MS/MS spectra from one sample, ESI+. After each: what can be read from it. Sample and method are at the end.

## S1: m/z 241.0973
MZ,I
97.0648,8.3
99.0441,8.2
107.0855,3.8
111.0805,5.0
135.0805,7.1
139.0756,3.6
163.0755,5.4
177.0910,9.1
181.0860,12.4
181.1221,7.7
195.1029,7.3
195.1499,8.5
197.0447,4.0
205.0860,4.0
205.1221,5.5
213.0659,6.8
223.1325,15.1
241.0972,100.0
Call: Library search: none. Formula: undetermined. Neutral losses: C2H4 to 213.0659. Low-mass fragments fit 139.0756 C8H11O2+, 135.0805 C9H11O+, 111.0805 C7H11O+, 107.0855 C8H11+, 99.0441 C5H7O2+, 97.0648 C6H9O+. Elutes at 142 s.

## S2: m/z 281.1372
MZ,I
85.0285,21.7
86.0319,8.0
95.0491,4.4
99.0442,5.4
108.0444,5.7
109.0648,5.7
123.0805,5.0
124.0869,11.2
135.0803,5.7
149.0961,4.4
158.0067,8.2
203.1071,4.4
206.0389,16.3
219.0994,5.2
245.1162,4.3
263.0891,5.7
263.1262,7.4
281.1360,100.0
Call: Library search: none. Formula: undetermined. Neutral losses: H2O to 263.1262, 2 H2O to 245.1162, C6H10O4 to 135.0803. Low-mass fragments fit 149.0961 C10H13O+, 135.0803 C9H11O+, 124.0869 C6H10N3+, 123.0805 C8H11O+, 109.0648 C7H9O+, 108.0444 C6H6NO+, 99.0442 C5H7O2+, 95.0491 C6H7O+, 85.0285 C4H5O2+. Elutes at 142 s.

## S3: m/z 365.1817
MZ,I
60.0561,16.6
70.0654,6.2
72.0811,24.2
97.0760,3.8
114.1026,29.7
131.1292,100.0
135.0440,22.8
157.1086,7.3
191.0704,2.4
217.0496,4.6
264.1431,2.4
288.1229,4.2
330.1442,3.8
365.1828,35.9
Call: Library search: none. Candidate ion formulas, none certain: C17H25N4O5+, score 0.25. Low-mass fragments fit 157.1086 C6H13N4O+, 131.1292 C5H15N4+, 114.1026 C5H12N3+, 72.0811 C4H10N+, 70.0654 C4H8N+. Elutes at 144 s.

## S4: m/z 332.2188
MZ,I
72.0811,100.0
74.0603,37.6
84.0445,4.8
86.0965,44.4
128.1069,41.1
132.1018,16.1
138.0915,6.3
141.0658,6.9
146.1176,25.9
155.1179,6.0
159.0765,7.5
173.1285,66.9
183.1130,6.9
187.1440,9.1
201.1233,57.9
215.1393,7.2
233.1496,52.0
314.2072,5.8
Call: Ion C15H30N3O5+, likely [M+H]+ of C15H29N3O5; structure open. Likely class: Polypeptides. Estimated probability 0.98. Elutes at 145 s.
Chance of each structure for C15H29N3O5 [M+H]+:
0.16 Val-Thr-Leu, CC(C)CC(NC(=O)C(NC(=O)C(N)C(C)C)C(C)O)C(=O)O
0.06 Val-Thr-Ile, CCC(C)C(NC(=O)C(NC(=O)C(N)C(C)C)C(C)O)C(=O)O
0.78 none of these
Fragment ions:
m/z 314.2072 C15H28N3O4+ (loss of H2O)
m/z 233.1496 C10H21N2O4+ (loss of C5H9NO)
m/z 215.1393 C10H19N2O3+ (loss of C5H11NO2)
m/z 201.1233 C9H17N2O3+ (loss of C6H13NO2)
m/z 187.1440 C9H19N2O2+ (loss of C6H11NO3)
m/z 183.1130 C9H15N2O2+ (loss of C6H15NO3)
m/z 173.1285 C8H17N2O2+ (loss of C7H13NO3)
m/z 159.0765 C6H11N2O3+ (loss of C9H19NO2)
m/z 155.1179 C8H15N2O+ (loss of C7H15NO4)
m/z 146.1176 C7H16NO2+ (loss of C8H14N2O3)
m/z 141.0658 C6H9N2O2+ (loss of C9H21NO3)
m/z 138.0915 C8H12NO+ (loss of C7H18N2O4)
m/z 132.1018 C6H14NO2+
m/z 128.1069 C7H14NO+
m/z 86.0965 C5H12N+
m/z 84.0445 C4H6NO+
m/z 74.0603 C3H8NO+
m/z 72.0811 C4H10N+

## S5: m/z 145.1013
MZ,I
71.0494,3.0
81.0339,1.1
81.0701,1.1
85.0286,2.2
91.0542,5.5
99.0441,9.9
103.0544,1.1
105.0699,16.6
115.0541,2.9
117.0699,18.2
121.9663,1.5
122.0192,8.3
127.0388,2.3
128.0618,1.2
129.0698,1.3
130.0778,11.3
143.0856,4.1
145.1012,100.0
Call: Best ion formula, uncertain: C11H13+. Estimated probability 0.74. Elutes at 149 s.
Fragment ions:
m/z 145.1012 C11H13+ precursor
m/z 130.0778 C10H10+•
m/z 129.0698 C10H9+ (loss of CH4)
m/z 117.0699 C9H9+ (loss of C2H4)
m/z 115.0541 C9H7+ (loss of C2H6)
m/z 105.0699 C8H9+ (loss of C3H4)
m/z 103.0544 C8H7+ (loss of C3H6)
m/z 91.0542 C7H7+ (loss of C4H6)
m/z 81.0701 C6H9+ (loss of C5H4)

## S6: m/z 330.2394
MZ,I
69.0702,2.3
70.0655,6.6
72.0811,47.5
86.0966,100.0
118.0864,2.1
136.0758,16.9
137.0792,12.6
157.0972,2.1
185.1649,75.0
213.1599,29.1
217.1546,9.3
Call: Ion C16H32N3O4+, likely [M+H]+ of C16H31N3O4; structure open. Estimated probability 0.99. Elutes at 149 s.
Chance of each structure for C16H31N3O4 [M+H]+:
0.11 Leu-Val-Val, CC(C)CC(N)C(=O)NC(C(=O)NC(C(=O)O)C(C)C)C(C)C
0.05 Ile-Val-Val, CCC(C)C(N)C(=O)NC(C(=O)NC(C(=O)O)C(C)C)C(C)C
0.05 Val-Ile-Val, CCC(C)C(NC(=O)C(N)C(C)C)C(=O)NC(C(=O)O)C(C)C
0.03 Val-Leu-Val, CC(C)CC(NC(=O)C(N)C(C)C)C(=O)NC(C(=O)O)C(C)C
0.76 none of these
Fragment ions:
m/z 217.1546 C10H21N2O3+ (loss of C6H11NO)
m/z 213.1599 C11H21N2O2+ (loss of C5H11NO2)
m/z 185.1649 C10H21N2O+ (loss of C6H11NO3)
m/z 136.0758 C8H10NO+ (loss of C8H22N2O3)
m/z 86.0966 C5H12N+
m/z 72.0811 C4H10N+
m/z 70.0655 C4H8N+

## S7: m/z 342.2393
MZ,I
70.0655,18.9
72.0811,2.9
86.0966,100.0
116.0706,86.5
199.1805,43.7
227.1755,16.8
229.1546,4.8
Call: Tentatively Ile-Ile-Pro, CCC(C)C(N)C(=O)NC(C(=O)N1CCCC1C(=O)O)C(C)CC or a related isomer (C17H31N3O4, [M+H]+). Likely class: Carboxylic acids and derivatives. Estimated probability 0.53. Elutes at 150 s.
Chance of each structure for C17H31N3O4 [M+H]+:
0.25 Ile-Ile-Pro, CCC(C)C(N)C(=O)NC(C(=O)N1CCCC1C(=O)O)C(C)CC
0.08 Ile-Leu-Pro, CCC(C)C(N)C(=O)NC(CC(C)C)C(=O)N1CCCC1C(=O)O
0.05 Leu-Ile-Pro, CCC(C)C(NC(=O)C(N)CC(C)C)C(=O)N1CCCC1C(=O)O
0.05 Leu-Leu-Pro, CC(C)CC(N)C(=O)NC(CC(C)C)C(=O)N1CCCC1C(=O)O
0.57 none of these
Fragment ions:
m/z 229.1546 C11H21N2O3+ (loss of C6H11NO)
m/z 227.1755 C12H23N2O2+ (loss of C5H9NO2)
m/z 199.1805 C11H23N2O+ (loss of C6H9NO3)
m/z 116.0706 C5H10NO2+
m/z 86.0966 C5H12N+
m/z 70.0655 C4H8N+

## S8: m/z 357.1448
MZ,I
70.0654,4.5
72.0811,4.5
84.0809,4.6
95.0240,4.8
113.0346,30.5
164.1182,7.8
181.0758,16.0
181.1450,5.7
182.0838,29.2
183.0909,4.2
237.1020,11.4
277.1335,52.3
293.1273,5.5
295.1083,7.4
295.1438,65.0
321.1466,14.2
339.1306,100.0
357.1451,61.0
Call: Ion C19H21N2O5+, likely [M+H]+ of C19H20N2O5; structure open. Estimated probability 0.75. Elutes at 151 s.
Fragment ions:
m/z 357.1451 C19H21N2O5+ precursor
m/z 295.1438 C18H19N2O2+ (loss of CH2O3)
m/z 295.1083 C17H15N2O3+ (loss of C2H6O2)
m/z 277.1335 C18H17N2O+ (loss of CH4O4)
m/z 237.1020 C15H13N2O+ (loss of C4H8O4)
m/z 183.0909 C12H11N2+ (loss of C7H10O5)
m/z 182.0838 C12H10N2+•
m/z 181.0758 C12H9N2+ (loss of C7H12O5)
m/z 113.0346 C4H5N2O2+
m/z 95.0240 C4H3N2O+
m/z 84.0809 C5H10N+
m/z 72.0811 C4H10N+
m/z 70.0654 C4H8N+

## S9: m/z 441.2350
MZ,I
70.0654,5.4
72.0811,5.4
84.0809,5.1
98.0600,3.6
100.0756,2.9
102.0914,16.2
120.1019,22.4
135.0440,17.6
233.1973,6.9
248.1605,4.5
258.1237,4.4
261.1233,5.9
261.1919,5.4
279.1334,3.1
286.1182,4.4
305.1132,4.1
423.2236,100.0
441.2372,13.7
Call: Best ion formula, uncertain: C20H33N4O7+. This spectrum alone may not be enough to confirm it. Estimated probability 0.52. Elutes at 153 s.
Fragment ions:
m/z 441.2372 C20H33N4O7+ precursor
m/z 423.2236 C20H31N4O6+ (loss of H2O)
m/z 261.1919 C11H25N4O3+ (loss of C9H8O4)
m/z 261.1233 C14H17N2O3+ (loss of C6H16N2O4)
m/z 248.1605 C10H22N3O4+ (loss of C10H11NO3)
m/z 233.1973 C10H25N4O2+
m/z 135.0440 C8H7O2+
m/z 120.1019 C5H14NO2+
m/z 102.0914 C5H12NO+
m/z 84.0809 C5H10N+
m/z 72.0811 C4H10N+
m/z 70.0654 C4H8N+

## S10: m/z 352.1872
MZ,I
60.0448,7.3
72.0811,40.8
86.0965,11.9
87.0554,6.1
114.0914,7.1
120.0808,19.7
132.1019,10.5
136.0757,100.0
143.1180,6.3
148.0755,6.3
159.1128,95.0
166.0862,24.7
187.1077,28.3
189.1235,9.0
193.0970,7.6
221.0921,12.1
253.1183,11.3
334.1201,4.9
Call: Tentatively Val-Ser-Phe, CC(C)C(N)C(=O)NC(CO)C(=O)NC(Cc1ccccc1)C(=O)O or a related isomer (C17H25N3O5, [M+H]+). Likely class: Polypeptides. Estimated probability 0.68. Elutes at 154 s.
Chance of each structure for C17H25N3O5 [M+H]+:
0.68 Val-Ser-Phe, CC(C)C(N)C(=O)NC(CO)C(=O)NC(Cc1ccccc1)C(=O)O
0.04 Ser-Val-Phe, CC(C)C(NC(=O)C(N)CO)C(=O)NC(Cc1ccccc1)C(=O)O
0.28 none of these
Fragment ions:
m/z 253.1183 C12H17N2O4+ (loss of C5H9NO)
m/z 221.0921 C11H13N2O3+ (loss of C6H13NO2)
m/z 193.0970 C10H13N2O2+ (loss of C7H13NO3)
m/z 189.1235 C8H17N2O3+ (loss of C9H9NO2)
m/z 187.1077 C8H15N2O3+ (loss of C9H11NO2)
m/z 166.0862 C9H12NO2+ (loss of C8H14N2O3)
m/z 159.1128 C7H15N2O2+ (loss of C10H11NO3)
m/z 148.0755 C9H10NO+
m/z 143.1180 C7H15N2O+
m/z 136.0757 C8H10NO+
m/z 132.1019 C6H14NO2+
m/z 120.0808 C8H10N+
m/z 114.0914 C6H12NO+
m/z 87.0554 C3H7N2O+
m/z 86.0965 C5H12N+
m/z 72.0811 C4H10N+
m/z 60.0448 C2H6NO+

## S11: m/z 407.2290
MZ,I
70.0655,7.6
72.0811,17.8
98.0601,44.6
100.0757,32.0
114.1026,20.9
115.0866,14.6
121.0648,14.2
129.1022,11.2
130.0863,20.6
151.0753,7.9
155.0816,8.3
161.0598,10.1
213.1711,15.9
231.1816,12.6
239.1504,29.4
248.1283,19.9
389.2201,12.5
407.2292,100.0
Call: Ion C20H31N4O5+, likely [M+H]+ of C20H30N4O5; structure open. Estimated probability 0.83. Elutes at 155 s.
Fragment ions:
m/z 407.2292 C20H31N4O5+ precursor
m/z 248.1283 C14H18NO3+ (loss of C6H13N3O2)
m/z 239.1504 C11H19N4O2+ (loss of C9H12O3)
m/z 231.1816 C10H23N4O2+ (loss of C10H8O3)
m/z 213.1711 C10H21N4O+ (loss of C10H10O4)
m/z 161.0598 C10H9O2+
m/z 155.0816 C7H11N2O2+
m/z 151.0753 C9H11O2+
m/z 130.0863 C6H12NO2+
m/z 129.1022 C6H13N2O+
m/z 121.0648 C8H9O+
m/z 115.0866 C5H11N2O+
m/z 114.1026 C5H12N3+
m/z 100.0757 C5H10NO+
m/z 98.0601 C5H8NO+
m/z 72.0811 C4H10N+
m/z 70.0655 C4H8N+

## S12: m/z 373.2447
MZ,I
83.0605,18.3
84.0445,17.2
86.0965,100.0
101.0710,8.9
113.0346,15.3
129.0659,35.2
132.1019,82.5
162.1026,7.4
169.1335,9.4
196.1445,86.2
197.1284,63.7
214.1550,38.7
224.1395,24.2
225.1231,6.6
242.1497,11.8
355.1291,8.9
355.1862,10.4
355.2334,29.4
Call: Tentatively Gln-Leu-Ile, CCC(C)C(NC(=O)C(CC(C)C)NC(=O)C(N)CCC(N)=O)C(=O)O or a related isomer (C17H32N4O5, [M+H]+). Estimated probability 0.52. Elutes at 155 s.
Chance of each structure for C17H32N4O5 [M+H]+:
0.08 Gln-Ile-Leu, CCC(C)C(NC(=O)C(N)CCC(N)=O)C(=O)NC(CC(C)C)C(=O)O
0.05 Gln-Leu-Ile, CCC(C)C(NC(=O)C(CC(C)C)NC(=O)C(N)CCC(N)=O)C(=O)O
0.05 Gln-Leu-Leu, CC(C)CC(NC(=O)C(CC(C)C)NC(=O)C(N)CCC(N)=O)C(=O)O
0.82 none of these
Fragment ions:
m/z 355.2334 C17H31N4O4+ (loss of H2O)
m/z 242.1497 C11H20N3O3+ (loss of C6H13NO2)
m/z 225.1231 C11H17N2O3+ (loss of C6H16N2O2)
m/z 224.1395 C11H18N3O2+ (loss of C6H15NO3)
m/z 214.1550 C10H20N3O2+ (loss of C7H13NO3)
m/z 197.1284 C10H17N2O2+ (loss of C7H16N2O3)
m/z 196.1445 C10H18N3O+ (loss of C7H15NO4)
m/z 169.1335 C9H17N2O+
m/z 162.1026 C9H12N3+
m/z 132.1019 C6H14NO2+
m/z 129.0659 C5H9N2O2+
m/z 113.0346 C4H5N2O2+
m/z 101.0710 C4H9N2O+
m/z 86.0965 C5H12N+
m/z 84.0445 C4H6NO+
m/z 83.0605 C4H7N2+

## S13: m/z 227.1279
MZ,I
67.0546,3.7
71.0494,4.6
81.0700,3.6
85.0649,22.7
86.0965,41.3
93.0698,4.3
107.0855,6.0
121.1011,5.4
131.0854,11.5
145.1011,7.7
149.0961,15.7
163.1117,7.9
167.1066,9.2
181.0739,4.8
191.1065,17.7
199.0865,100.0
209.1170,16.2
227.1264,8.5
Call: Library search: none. Formula: undetermined. Neutral losses: H2O to 209.1170, 2 H2O to 191.1065. Low-mass fragments fit 163.1117 C11H15O+, 149.0961 C10H13O+, 107.0855 C8H11+, 86.0965 C5H12N+, 85.0649 C5H9O+. Elutes at 155 s.

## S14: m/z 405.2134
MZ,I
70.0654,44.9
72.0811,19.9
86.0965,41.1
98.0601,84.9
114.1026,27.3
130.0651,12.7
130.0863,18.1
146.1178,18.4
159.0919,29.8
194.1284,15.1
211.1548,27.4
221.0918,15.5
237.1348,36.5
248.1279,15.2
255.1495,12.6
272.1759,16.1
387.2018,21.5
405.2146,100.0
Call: Ion C20H29N4O5+, likely [M+H]+ of C20H28N4O5; structure open. Estimated probability 0.79. Elutes at 156 s.
Chance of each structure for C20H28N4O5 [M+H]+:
0.15 CC(C)CC(N)C(=O)NC(Cc1c[nH]c2ccccc12)C(=O)NC(CO)C(=O)O
0.06 CCC(C)C(NC(=O)C(N)Cc1c[nH]c2ccccc12)C(=O)NC(CO)C(=O)O
0.79 none of these
Fragment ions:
m/z 405.2146 C20H29N4O5+ precursor
m/z 387.2018 C20H27N4O4+ (loss of H2O)
m/z 272.1759 C16H22N3O+ (loss of C4H7NO4)
m/z 255.1495 C16H19N2O+ (loss of C4H10N2O4)
m/z 248.1279 C14H18NO3+ (loss of C6H11N3O2)
m/z 237.1348 C11H17N4O2+ (loss of C9H12O3)
m/z 221.0918 C11H13N2O3+ (loss of C9H16N2O2)
m/z 211.1548 C10H19N4O+ (loss of C10H10O4)
m/z 194.1284 C10H16N3O+
m/z 159.0919 C10H11N2+
m/z 146.1178 C7H16NO2+
m/z 130.0863 C6H12NO2+
m/z 130.0651 C9H8N+
m/z 114.1026 C5H12N3+
m/z 98.0601 C5H8NO+
m/z 86.0965 C5H12N+
m/z 72.0811 C4H10N+
m/z 70.0654 C4H8N+

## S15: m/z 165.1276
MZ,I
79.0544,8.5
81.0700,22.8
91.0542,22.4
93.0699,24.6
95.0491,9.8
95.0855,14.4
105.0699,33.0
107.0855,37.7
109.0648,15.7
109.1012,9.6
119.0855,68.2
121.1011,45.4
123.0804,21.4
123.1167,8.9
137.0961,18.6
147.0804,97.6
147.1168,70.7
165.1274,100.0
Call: Composition C11H17O+; not identified further. Estimated probability 1.00. Elutes at 158 s.
Fragment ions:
m/z 165.1274 C11H17O+ precursor
m/z 137.0961 C9H13O+ (loss of C2H4)
m/z 123.0804 C8H11O+ (loss of C3H6)
m/z 119.0855 C9H11+ (loss of C2H6O)
m/z 109.1012 C8H13+ (loss of C3H4O)
m/z 109.0648 C7H9O+ (loss of C4H8)
m/z 107.0855 C8H11+ (loss of C3H6O)
m/z 105.0699 C8H9+ (loss of C3H8O)
m/z 95.0855 C7H11+ (loss of C4H6O)
m/z 95.0491 C6H7O+ (loss of C5H10)
m/z 93.0699 C7H9+ (loss of C4H8O)
m/z 91.0542 C7H7+ (loss of C4H10O)
m/z 81.0700 C6H9+ (loss of C5H8O)
m/z 79.0544 C6H7+ (loss of C5H10O)

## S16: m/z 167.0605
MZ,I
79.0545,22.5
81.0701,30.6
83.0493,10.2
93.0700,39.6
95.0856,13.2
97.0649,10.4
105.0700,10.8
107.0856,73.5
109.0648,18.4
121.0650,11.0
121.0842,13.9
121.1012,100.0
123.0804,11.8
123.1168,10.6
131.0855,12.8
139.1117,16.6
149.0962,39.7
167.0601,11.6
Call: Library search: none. Formula: undetermined. Low-mass fragments fit 131.0855 C10H11+, 107.0856 C8H11+, 105.0700 C8H9+, 93.0700 C7H9+, 81.0701 C6H9+, 79.0545 C6H7+. Elutes at 160 s.

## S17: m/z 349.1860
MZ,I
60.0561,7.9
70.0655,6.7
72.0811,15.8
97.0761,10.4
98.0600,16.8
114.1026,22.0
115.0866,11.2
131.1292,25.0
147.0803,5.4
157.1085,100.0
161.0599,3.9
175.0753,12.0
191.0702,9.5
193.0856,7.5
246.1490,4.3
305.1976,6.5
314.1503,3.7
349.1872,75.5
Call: Best ion formula, uncertain: C17H25N4O4+. This scan alone may not settle the call. Estimated probability 0.51. Elutes at 162 s.
Fragment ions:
m/z 349.1872 C17H25N4O4+ precursor
m/z 305.1976 C16H25N4O2+ (loss of CO2)
m/z 246.1490 C15H20NO2+ (loss of C2H5N3O2)
m/z 193.0856 C11H13O3+ (loss of C6H12N4O)
m/z 191.0702 C11H11O3+ (loss of C6H14N4O)
m/z 175.0753 C11H11O2+ (loss of C6H14N4O2)
m/z 157.1085 C6H13N4O+ (loss of C11H12O3)
m/z 147.0803 C10H11O+
m/z 131.1292 C5H15N4+
m/z 115.0866 C5H11N2O+
m/z 114.1026 C5H12N3+
m/z 98.0600 C5H8NO+
m/z 97.0761 C5H9N2+
m/z 72.0811 C4H10N+
m/z 70.0655 C4H8N+

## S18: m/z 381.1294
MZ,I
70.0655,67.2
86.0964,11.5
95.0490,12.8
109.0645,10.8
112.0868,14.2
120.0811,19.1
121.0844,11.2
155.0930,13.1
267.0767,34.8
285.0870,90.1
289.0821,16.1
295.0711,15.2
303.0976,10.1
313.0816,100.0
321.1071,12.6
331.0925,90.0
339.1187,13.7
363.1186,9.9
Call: Best ion formula, uncertain: C17H21N2O8+. Estimated probability 0.80. Elutes at 163 s.
Fragment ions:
m/z 363.1186 C17H19N2O7+ (loss of H2O)
m/z 339.1187 C15H19N2O7+ (loss of C2H2O)
m/z 331.0925 C16H15N2O6+ (loss of CH6O2)
m/z 313.0816 C16H13N2O5+ (loss of CH8O3)
m/z 303.0976 C15H15N2O5+ (loss of C2H6O3)
m/z 295.0711 C16H11N2O4+ (loss of CH10O4)
m/z 289.0821 C14H13N2O5+ (loss of C3H8O3)
m/z 285.0870 C15H13N2O4+ (loss of C2H8O4)
m/z 267.0767 C15H11N2O3+ (loss of C2H10O5)
m/z 120.0811 C8H10N+
m/z 109.0645 C7H9O+
m/z 95.0490 C6H7O+
m/z 86.0964 C5H12N+
m/z 70.0655 C4H8N+

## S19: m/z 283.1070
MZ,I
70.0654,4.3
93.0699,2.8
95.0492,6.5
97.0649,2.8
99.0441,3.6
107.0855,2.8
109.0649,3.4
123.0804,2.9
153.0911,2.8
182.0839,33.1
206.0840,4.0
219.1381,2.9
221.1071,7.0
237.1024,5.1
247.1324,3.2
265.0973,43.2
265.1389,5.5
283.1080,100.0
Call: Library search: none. Candidate ion formulas, none certain: C16H15N2O3+, score 0.83. Top candidate: [M+H]+ of C16H14N2O3. If C16H15N2O3+: peaks explained: 265.0973 C16H13N2O2+, 237.1024 C15H13N2O+, 221.1071 C15H13N2+, 123.0804 C8H11O+, 109.0649 C7H9O+, 107.0855 C8H11+, 99.0441 C5H7O2+, 97.0649 C6H9O+, 95.0492 C6H7O+, 93.0699 C7H9+, 70.0654 C4H8N+. Neutral losses: H2O to 265.0973, CH2O2 to 237.1024. Elutes at 165 s.

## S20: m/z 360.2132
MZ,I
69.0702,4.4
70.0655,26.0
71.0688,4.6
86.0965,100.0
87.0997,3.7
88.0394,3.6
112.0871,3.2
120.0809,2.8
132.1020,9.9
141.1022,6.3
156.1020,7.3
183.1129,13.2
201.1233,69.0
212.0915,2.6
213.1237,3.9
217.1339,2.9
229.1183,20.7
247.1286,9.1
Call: Tentatively Leu-Asp-Ile, CCC(C)C(NC(=O)C(CC(=O)O)NC(=O)C(N)CC(C)C)C(=O)O or a related isomer (C16H29N3O6, [M+H]+). Estimated probability 0.51. Elutes at 165 s.
Chance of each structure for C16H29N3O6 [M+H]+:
0.13 Ile-Asp-Ile, CCC(C)C(N)C(=O)NC(CC(=O)O)C(=O)NC(C(=O)O)C(C)CC
0.08 Leu-Asp-Ile, CCC(C)C(NC(=O)C(CC(=O)O)NC(=O)C(N)CC(C)C)C(=O)O
0.06 Ile-Asp-Leu, CCC(C)C(N)C(=O)NC(CC(=O)O)C(=O)NC(CC(C)C)C(=O)O
0.06 Leu-Asp-Leu, CC(C)CC(N)C(=O)NC(CC(=O)O)C(=O)NC(CC(C)C)C(=O)O
0.67 none of these
Fragment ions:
m/z 247.1286 C10H19N2O5+ (loss of C6H11NO)
m/z 229.1183 C10H17N2O4+ (loss of C6H13NO2)
m/z 201.1233 C9H17N2O3+ (loss of C7H13NO3)
m/z 183.1129 C9H15N2O2+ (loss of C7H15NO4)
m/z 156.1020 C8H14NO2+
m/z 141.1022 C7H13N2O+
m/z 132.1020 C6H14NO2+
m/z 86.0965 C5H12N+
m/z 70.0655 C4H8N+
m/z 69.0702 C5H9+

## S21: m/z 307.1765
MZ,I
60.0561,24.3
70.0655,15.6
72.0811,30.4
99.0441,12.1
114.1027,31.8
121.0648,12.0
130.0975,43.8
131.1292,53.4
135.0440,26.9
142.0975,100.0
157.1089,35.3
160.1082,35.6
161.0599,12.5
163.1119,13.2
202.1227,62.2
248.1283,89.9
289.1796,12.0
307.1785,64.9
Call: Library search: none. Candidate ion formulas, none certain: C15H23N4O3+, score 0.62. If C15H23N4O3+: fragment formulas: 248.1283 C14H18NO3+, 202.1227 C13H16NO+, 163.1119 C11H15O+, 161.0599 C10H9O2+, 160.1082 C6H14N3O2+, 157.1089 C6H13N4O+, 142.0975 C6H12N3O+, 135.0440 C8H7O2+, 131.1292 C5H15N4+, 130.0975 C5H12N3O+, 121.0648 C8H9O+, 114.1027 C5H12N3+, 99.0441 C5H7O2+, 72.0811 C4H10N+, 70.0655 C4H8N+. Elutes at 167 s.

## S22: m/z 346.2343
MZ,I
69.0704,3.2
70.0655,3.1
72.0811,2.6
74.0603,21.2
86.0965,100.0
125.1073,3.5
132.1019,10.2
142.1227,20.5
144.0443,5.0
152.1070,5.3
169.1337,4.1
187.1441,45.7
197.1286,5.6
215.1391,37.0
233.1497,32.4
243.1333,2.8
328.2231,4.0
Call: Tentatively Thr-Leu-Ile, CCC(C)C(NC(=O)C(CC(C)C)NC(=O)C(N)C(C)O)C(=O)O or a related isomer (C16H31N3O5, [M+H]+). Likely class: Polypeptides. Estimated probability 0.52. Elutes at 168 s.
Chance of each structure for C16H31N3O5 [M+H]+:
0.13 Thr-Ile-Ile, CCC(C)C(NC(=O)C(NC(=O)C(N)C(C)O)C(C)CC)C(=O)O
0.07 Thr-Ile-Leu, CCC(C)C(NC(=O)C(N)C(C)O)C(=O)NC(CC(C)C)C(=O)O
0.05 Thr-Leu-Ile, CCC(C)C(NC(=O)C(CC(C)C)NC(=O)C(N)C(C)O)C(=O)O
0.75 none of these
Fragment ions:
m/z 233.1497 C10H21N2O4+ (loss of C6H11NO)
m/z 215.1391 C10H19N2O3+ (loss of C6H13NO2)
m/z 197.1286 C10H17N2O2+ (loss of C6H15NO3)
m/z 187.1441 C9H19N2O2+ (loss of C7H13NO3)
m/z 169.1337 C9H17N2O+ (loss of C7H15NO4)
m/z 152.1070 C9H14NO+ (loss of C7H18N2O4)
m/z 144.0443 C9H6NO+
m/z 142.1227 C8H16NO+
m/z 132.1019 C6H14NO2+
m/z 86.0965 C5H12N+
m/z 74.0603 C3H8NO+

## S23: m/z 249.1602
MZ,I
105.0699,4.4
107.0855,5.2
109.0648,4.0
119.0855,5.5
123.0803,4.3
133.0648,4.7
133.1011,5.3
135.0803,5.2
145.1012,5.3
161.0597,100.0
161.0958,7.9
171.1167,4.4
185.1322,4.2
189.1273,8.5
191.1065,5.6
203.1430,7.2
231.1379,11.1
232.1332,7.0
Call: Ion C14H21N2O2+, likely [M+H]+ of C14H20N2O2; structure open. This scan alone may not settle the call. Estimated probability 0.78. Elutes at 169 s.
Fragment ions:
m/z 232.1332 C14H18NO2+ (loss of NH3)
m/z 191.1065 C12H15O2+ (loss of C2H6N2)
m/z 189.1273 C13H17O+ (loss of CH4N2O)
m/z 171.1167 C13H15+ (loss of CH6N2O2)
m/z 161.0958 C11H13O+ (loss of C3H8N2O)
m/z 161.0597 C10H9O2+ (loss of C4H12N2)
m/z 145.1012 C11H13+ (loss of C3H8N2O2)
m/z 135.0803 C9H11O+ (loss of C5H10N2O)
m/z 133.0648 C9H9O+ (loss of C5H12N2O)
m/z 123.0803 C8H11O+ (loss of C6H10N2O)
m/z 119.0855 C9H11+ (loss of C5H10N2O2)
m/z 109.0648 C7H9O+ (loss of C7H12N2O)
m/z 107.0855 C8H11+ (loss of C6H10N2O2)
m/z 105.0699 C8H9+ (loss of C6H12N2O2)

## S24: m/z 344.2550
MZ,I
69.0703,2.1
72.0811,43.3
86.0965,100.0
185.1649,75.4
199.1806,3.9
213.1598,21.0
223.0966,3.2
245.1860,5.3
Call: Tentatively Val-Leu-Ile, CCC(C)C(NC(=O)C(CC(C)C)NC(=O)C(N)C(C)C)C(=O)O or a related isomer (C17H33N3O4, [M+H]+). Likely class: Polypeptides. Estimated probability 0.52. Elutes at 170 s.
Chance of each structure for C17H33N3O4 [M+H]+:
0.06 Val-Ile-Ile, CCC(C)C(NC(=O)C(NC(=O)C(N)C(C)C)C(C)CC)C(=O)O
0.04 Val-Ile-Leu, CCC(C)C(NC(=O)C(N)C(C)C)C(=O)NC(CC(C)C)C(=O)O
0.03 Val-Leu-Ile, CCC(C)C(NC(=O)C(CC(C)C)NC(=O)C(N)C(C)C)C(=O)O
0.87 none of these
Fragment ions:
m/z 245.1860 C12H25N2O3+ (loss of C5H9NO)
m/z 213.1598 C11H21N2O2+ (loss of C6H13NO2)
m/z 185.1649 C10H21N2O+ (loss of C7H13NO3)
m/z 86.0965 C5H12N+
m/z 72.0811 C4H10N+

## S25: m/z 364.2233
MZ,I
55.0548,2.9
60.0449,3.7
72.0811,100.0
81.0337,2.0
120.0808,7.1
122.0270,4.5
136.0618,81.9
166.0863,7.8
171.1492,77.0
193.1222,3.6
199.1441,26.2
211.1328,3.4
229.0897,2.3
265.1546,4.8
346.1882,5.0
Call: [M+H]+ of C19H29N3O4; probably Val-Val-Phe, CC(C)C(N)C(=O)NC(C(=O)NC(Cc1ccccc1)C(=O)O)C(C)C or a near isomer. Likely class: Polypeptides. Estimated probability 0.73. Elutes at 171 s.
Chance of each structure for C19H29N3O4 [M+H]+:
0.73 Val-Val-Phe, CC(C)C(N)C(=O)NC(C(=O)NC(Cc1ccccc1)C(=O)O)C(C)C
0.27 none of these
Fragment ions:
m/z 265.1546 C14H21N2O3+ (loss of C5H9NO)
m/z 199.1441 C10H19N2O2+ (loss of C9H11NO2)
m/z 171.1492 C9H19N2O+ (loss of C10H11NO3)
m/z 166.0863 C9H12NO2+ (loss of C10H18N2O2)
m/z 120.0808 C8H10N+
m/z 72.0811 C4H10N+

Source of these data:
Source given for the study: environmental samples
Acquired on: Q Exactive
Preparation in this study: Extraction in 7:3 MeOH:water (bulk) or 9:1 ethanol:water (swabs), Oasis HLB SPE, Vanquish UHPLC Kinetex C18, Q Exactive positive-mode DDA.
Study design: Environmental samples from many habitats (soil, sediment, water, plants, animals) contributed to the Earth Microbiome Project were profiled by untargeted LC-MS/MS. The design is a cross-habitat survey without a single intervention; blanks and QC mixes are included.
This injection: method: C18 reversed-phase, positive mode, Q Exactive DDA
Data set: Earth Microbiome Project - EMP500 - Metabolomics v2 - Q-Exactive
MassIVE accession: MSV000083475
